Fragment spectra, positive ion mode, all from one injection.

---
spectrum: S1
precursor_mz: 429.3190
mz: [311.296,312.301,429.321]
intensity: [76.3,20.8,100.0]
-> Best ion formula, uncertain: C24H45O6+. This scan alone may not settle the call. (p = 0.73). RT = 7.5 min.
Peak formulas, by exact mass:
  429.321 C24H45O6+ (precursor)
  311.296 C20H39O2+

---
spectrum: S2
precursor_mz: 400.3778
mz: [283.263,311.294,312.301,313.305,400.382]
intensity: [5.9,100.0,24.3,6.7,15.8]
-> Best ion formula, uncertain: C24H50NO3+. (p = 0.86). RT = 7.6 min.
Peak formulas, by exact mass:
  400.382 C24H50NO3+ (precursor)
  311.294 C20H39O2+
  283.263 C18H35O2+
Candidates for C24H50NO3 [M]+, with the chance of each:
  45% 2-hydroxyethyl-dimethyl-(2-octadecanoyloxyethyl)azanium, CCCCCCCCCCCCCCCCCC(=O)OCC[N+](C)(C)CCO
  55% other

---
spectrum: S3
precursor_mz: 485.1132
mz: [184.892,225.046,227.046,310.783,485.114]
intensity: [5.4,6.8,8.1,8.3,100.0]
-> The ion is C23H21F3N2NaO3S+. This ion alone may not settle the call. (p = 0.90). RT = 7.9 min

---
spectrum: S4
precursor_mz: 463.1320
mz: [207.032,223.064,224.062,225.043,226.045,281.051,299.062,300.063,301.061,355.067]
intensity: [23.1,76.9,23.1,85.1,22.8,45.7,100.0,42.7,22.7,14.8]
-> Unassigned. RT = 7.9 min

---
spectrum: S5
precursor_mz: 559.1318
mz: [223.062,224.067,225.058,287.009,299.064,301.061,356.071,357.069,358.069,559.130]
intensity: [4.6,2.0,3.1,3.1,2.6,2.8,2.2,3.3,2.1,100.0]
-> Likely siloxane background ion. This scan alone may not settle the call. (p = 0.93). RT = 8.5 min

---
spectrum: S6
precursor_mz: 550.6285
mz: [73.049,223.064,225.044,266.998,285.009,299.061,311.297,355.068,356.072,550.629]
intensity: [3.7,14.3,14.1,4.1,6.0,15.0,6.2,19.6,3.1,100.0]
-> Likely siloxane background ion. (p = 0.95). RT = 8.5 min

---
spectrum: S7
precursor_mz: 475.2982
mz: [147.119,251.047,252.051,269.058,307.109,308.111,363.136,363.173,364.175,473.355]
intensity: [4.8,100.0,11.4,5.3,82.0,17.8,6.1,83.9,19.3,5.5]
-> C28H44O4P+; most likely C28H43O4P as [M+H]+. No structure assigned. (p = 0.89). RT = 8.6 min.
Peak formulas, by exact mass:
  363.173 C20H28O4P+
  307.109 C16H20O4P+
  251.047 C12H12O4P+
Candidates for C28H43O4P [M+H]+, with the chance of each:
  30% bis(2,4-ditert-butylphenyl) hydrogen phosphate, CC(C)(C)c1ccc(OP(=O)(O)Oc2ccc(C(C)(C)C)cc2C(C)(C)C)c(C(C)(C)C)c1
  7% bis(2,6-ditert-butylphenyl) hydrogen phosphate, CC(C)(C)c1cccc(C(C)(C)C)c1OP(=O)(O)Oc1c(C(C)(C)C)cccc1C(C)(C)C
  4% CC(C)(C)CC(C)(C)c1ccc(OP(=O)(O)Oc2ccc(C(C)(C)CC(C)(C)C)cc2)cc1
  3% bis(3,5-ditert-butylphenyl) hydrogen phosphate, CC(C)(C)c1cc(OP(=O)(O)Oc2cc(C(C)(C)C)cc(C(C)(C)C)c2)cc(C(C)(C)C)c1
  56% other

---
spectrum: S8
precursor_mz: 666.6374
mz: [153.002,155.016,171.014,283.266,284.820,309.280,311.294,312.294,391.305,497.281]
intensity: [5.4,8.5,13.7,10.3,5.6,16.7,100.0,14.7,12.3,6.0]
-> Tentative formulas, best first: C42H84NO4+ (score 0.24, explains 37%). RT = 8.9 min

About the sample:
MS platform: maXis
Run type: blank
Title: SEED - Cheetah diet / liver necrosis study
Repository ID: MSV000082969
